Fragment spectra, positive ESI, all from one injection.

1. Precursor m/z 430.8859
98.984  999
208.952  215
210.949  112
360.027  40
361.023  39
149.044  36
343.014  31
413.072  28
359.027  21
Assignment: Likely inorganic or metal-containing ion. Observed at 8 s.

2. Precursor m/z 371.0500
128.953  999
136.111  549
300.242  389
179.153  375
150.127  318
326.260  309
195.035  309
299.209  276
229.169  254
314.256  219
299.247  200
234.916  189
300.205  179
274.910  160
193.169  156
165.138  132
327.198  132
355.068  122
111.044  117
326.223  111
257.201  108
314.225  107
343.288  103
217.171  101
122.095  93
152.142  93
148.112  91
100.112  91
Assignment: Fragments with one fitting formula: 165.138 C10H17N2+, 152.142 C10H18N+, 150.127 C10H16N+, 148.112 C10H14N+, 136.111 C9H14N+, 122.095 C8H12N+, 111.044 C6H7O2+, 100.112 C6H14N+. Observed at 15 s.

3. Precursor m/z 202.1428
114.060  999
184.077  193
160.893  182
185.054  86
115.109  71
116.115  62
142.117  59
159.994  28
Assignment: Tentative composition C10H20NO3+. Some main peaks are unassigned, so the spectrum may be mixed. Observed at 22 s.

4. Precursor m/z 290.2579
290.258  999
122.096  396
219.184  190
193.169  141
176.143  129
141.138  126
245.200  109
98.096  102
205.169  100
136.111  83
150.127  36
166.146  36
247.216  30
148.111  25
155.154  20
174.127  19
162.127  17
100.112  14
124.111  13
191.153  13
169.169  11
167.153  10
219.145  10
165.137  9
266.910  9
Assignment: Precursor loses C2H7N to 245.200. Fragments with one fitting formula: 155.154 C9H19N2+, 150.127 C10H16N+, 148.111 C10H14N+, 141.138 C8H17N2+, 136.111 C9H14N+, 122.096 C8H12N+, 98.096 C6H12N+. Candidate ion formulas, none certain: C18H32N3+ 0.43. Observed at 25 s.

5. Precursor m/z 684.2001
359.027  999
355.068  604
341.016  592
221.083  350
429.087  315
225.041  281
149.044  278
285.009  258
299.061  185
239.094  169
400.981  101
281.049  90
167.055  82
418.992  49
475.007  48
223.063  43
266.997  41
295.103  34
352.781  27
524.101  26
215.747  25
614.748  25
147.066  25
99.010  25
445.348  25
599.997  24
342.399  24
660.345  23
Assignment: Likely siloxane background ion. Observed at 39 s.

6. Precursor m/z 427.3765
111.044  999 "C6H7O2+"
101.059  560 "C5H9O2+"
129.054  330 "C6H9O3+"
384.298  46
147.064  44 "C6H11O4+"
370.687  38
234.856  37
367.740  36
Assignment: C26H51O4+; most likely C26H50O4 as [M+H]+. No structure assigned. Likely class: Fatty Acyls. Observed at 43 s.
Structure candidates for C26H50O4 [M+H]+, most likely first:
bis(8-methylnonyl) hexanedioate, CC(C)CCCCCCCOC(=O)CCCCC(=O)OCCCCCCCC(C)C, p=0.21
didecyl hexanedioate, CCCCCCCCCCOC(=O)CCCCC(=O)OCCCCCCCCCC, p=0.08
bis(5-methyl-2-propan-2-ylhexyl) hexanedioate, CC(C)CCC(COC(=O)CCCCC(=O)OCC(CCC(C)C)C(C)C)C(C)C, p=0.03
something else, p=0.68

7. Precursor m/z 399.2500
199.072  999 "C6H16O5P+"
111.044  403 "C6H7O2+"
299.160  348 "C12H28O6P+ (C6H12O lost)"
129.054  335 "C6H9O3+"
101.059  205 "C5H9O2+"
143.010  178 "C2H8O5P+"
357.930  152
101.096  130 "C6H13O+"
98.984  80 "H4O4P+"
255.193  38
156.939  37
309.908  34
156.890  32
150.831  31
97.085  31
132.027  30
Assignment: Likely Tri(butoxyethyl)phosphate, CCCCOCCOP(=O)(OCCOCCCC)OCCOCCCC or a close isomer (C18H39O7P, [M+H]+). Observed at 57 s.
Structure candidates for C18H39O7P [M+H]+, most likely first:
Tri(butoxyethyl)phosphate, CCCCOCCOP(=O)(OCCOCCCC)OCCOCCCC, p=0.43
something else, p=0.57

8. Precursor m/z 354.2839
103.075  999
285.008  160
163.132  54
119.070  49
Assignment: Fragments with one fitting formula: 163.132 C8H19O3+, 103.075 C5H11O2+. Observed at 79 s.

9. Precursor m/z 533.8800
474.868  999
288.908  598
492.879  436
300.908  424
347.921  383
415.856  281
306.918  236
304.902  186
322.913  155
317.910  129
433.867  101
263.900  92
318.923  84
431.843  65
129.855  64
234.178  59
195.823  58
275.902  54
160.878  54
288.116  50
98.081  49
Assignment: Likely inorganic or metal-containing ion. Observed at 80 s.

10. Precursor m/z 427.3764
111.044  999 "C6H7O2+"
129.054  679 "C6H9O3+"
101.059  513 "C5H9O2+"
147.064  84 "C6H11O4+"
265.238  45
387.099  41
373.453  41
349.221  40
245.902  39
257.945  38
109.039  37
370.419  37
123.102  35
224.989  32
157.829  32
Assignment: C26H51O4+; most likely C26H50O4 as [M+H]+. No structure assigned. Observed at 107 s.
Structure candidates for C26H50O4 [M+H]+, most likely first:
bis(8-methylnonyl) hexanedioate, CC(C)CCCCCCCOC(=O)CCCCC(=O)OCCCCCCCC(C)C, p=0.21
didecyl hexanedioate, CCCCCCCCCCOC(=O)CCCCC(=O)OCCCCCCCCCC, p=0.08
bis(5-methyl-2-propan-2-ylhexyl) hexanedioate, CC(C)CCC(COC(=O)CCCCC(=O)OCC(CCC(C)C)C(C)C)C(C)C, p=0.03
something else, p=0.68

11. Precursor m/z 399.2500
199.072  999 "C6H16O5P+"
111.044  345 "C6H7O2+"
129.054  262 "C6H9O3+"
299.161  231 "C12H28O6P+ (C6H12O lost)"
101.059  146 "C5H9O2+"
357.928  132
143.010  111 "C2H8O5P+"
101.096  110 "C6H13O+"
255.194  40 "C15H27O3+ (C3H13O4P lost)"
98.984  40
124.999  34
291.176  30
296.291  30
286.946  26
273.221  26
Assignment: Likely Tri(butoxyethyl)phosphate, CCCCOCCOP(=O)(OCCOCCCC)OCCOCCCC or a close isomer (C18H39O7P, [M+H]+). Observed at 123 s.
Structure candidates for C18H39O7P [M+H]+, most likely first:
Tri(butoxyethyl)phosphate, CCCCOCCOP(=O)(OCCOCCCC)OCCOCCCC, p=0.44
something else, p=0.56

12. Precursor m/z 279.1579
149.022  999 "C8H5O3+ (C8H18O lost)"
235.055  165
219.052  160
109.101  96 "C8H13+ (C8H10O4 lost)"
158.005  88
123.117  88 "C9H15+ (C7H8O4 lost)"
243.209  87
95.085  87 "C7H11+ (C9H12O4 lost)"
276.203  82
111.998  78
166.933  69
254.865  69
175.008  63
264.900  58
Assignment: C16H23O4+; most likely C16H22O4 as [M+H]+. No structure assigned. Likely class: Benzene and substituted derivatives. Observed at 140 s.
Structure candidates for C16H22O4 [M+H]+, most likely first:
Dibutyl phthalate, CCCCOC(=O)c1ccccc1C(=O)OCCCC, p=0.12
Octyl hydrogen phthalate, CCCCCCCCOC(=O)c1ccccc1C(=O)O, p=0.03
Diisobutyl phthalate, CC(C)COC(=O)c1ccccc1C(=O)OCC(C)C, p=0.03
something else, p=0.82

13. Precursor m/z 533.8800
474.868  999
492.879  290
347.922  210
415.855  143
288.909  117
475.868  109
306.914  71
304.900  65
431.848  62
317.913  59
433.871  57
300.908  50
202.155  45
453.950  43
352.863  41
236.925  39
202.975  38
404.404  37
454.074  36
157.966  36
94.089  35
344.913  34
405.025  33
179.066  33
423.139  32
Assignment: Likely inorganic or metal-containing ion. Observed at 146 s.

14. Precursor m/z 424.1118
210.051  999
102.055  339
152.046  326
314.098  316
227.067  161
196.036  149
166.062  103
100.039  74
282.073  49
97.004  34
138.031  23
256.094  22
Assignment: Fragments with one fitting formula: 102.055 C4H8NO2+, 100.039 C4H6NO2+. Candidate ion formulas, none certain: C21H18N3O7+ 0.26; C20H23ClNO7+ 0.15. Observed at 159 s.

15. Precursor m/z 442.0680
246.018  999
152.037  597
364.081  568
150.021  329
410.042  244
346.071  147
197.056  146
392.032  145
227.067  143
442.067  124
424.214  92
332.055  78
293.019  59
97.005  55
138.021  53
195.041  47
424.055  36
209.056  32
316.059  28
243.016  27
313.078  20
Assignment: Precursor loses CH4O to 410.042. Observed at 165 s.

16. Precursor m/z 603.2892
287.236  999 "C20H31O+"
269.225  616 "C20H29+"
155.010  606 "C3H8O5P+"
361.272  368 "C23H37O3+"
189.163  185 "C14H21+"
441.237  171 "C23H38O6P+ (C6H10O5 lost)"
203.178  167 "C15H23+"
116.070  152
317.062  102 "C9H18O10P+"
175.147  96 "C13H19+"
259.241  93 "C19H31+"
98.984  91 "H4O4P+"
245.225  82 "C18H29+"
119.085  61 "C9H11+"
133.100  56 "C10H13+"
185.132  55 "C14H17+"
95.085  54 "C7H11+"
161.131  53 "C12H17+"
199.148  46 "C15H19+"
177.164  45 "C13H21+"
121.101  44 "C9H13+"
243.023  40
243.210  39
343.262  38
109.101  38
171.116  37
201.162  34
135.116  32
Assignment: Tentative composition C29H48O11P+. Observed at 179 s.

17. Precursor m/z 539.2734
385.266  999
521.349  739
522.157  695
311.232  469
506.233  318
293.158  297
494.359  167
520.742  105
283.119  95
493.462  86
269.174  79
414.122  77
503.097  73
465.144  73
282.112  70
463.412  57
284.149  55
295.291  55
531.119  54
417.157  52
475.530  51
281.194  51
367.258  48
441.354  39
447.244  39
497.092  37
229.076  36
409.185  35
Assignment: Tentatively the lipid LPG 22:6 (C28H45O9P, [M+H-H2O]+). Some main peaks are unassigned, so the spectrum may be mixed. Observed at 185 s.

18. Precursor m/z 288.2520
106.086  999 "C4H12NO2+ (C12H22O lost)"
227.199  417 "C14H27O2+ (C2H7NO lost)"
288.252  316 "precursor"
270.242  59 "C16H32NO2+ (H2O lost)"
Assignment: Likely Lauryl diethanolamide, CCCCCCCCCCCC(=O)N(CCO)CCO or a close isomer (C16H33NO3, [M+H]+). Likely class: Fatty Acyls. Observed at 192 s.
Structure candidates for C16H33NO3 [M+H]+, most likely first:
Lauryl diethanolamide, CCCCCCCCCCCC(=O)N(CCO)CCO, p=0.43
something else, p=0.57

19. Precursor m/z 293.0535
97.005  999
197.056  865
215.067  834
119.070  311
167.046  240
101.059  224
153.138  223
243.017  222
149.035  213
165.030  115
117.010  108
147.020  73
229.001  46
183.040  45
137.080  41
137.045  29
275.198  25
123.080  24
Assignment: Candidate ion formulas, none certain: C7H19O8P2+ 0.57. If right, neutral C7H18O8P2, [M+H]+. If C7H19O8P2+: main product ions: 243.017 C6H13O6P2+, 229.001 C5H11O6P2+, 197.056 C6H14O5P+, 183.040 C5H12O5P+, 167.046 C5H12O4P+, 165.030 C5H10O4P+, 149.035 C5H10O3P+, 147.020 C5H8O3P+, 137.080 C5H13O4+, 119.070 C5H11O3+, 101.059 C5H9O2+, 97.005 CH6O3P+. Observed at 197 s.

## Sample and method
Organism: Mus musculus
Acquired on: LTQ Orbitrap Velos
Study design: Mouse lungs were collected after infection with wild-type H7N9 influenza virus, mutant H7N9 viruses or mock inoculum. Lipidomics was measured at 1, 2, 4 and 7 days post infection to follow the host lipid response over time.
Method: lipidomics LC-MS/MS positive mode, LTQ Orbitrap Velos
Time: 1 days
Material: lung
Data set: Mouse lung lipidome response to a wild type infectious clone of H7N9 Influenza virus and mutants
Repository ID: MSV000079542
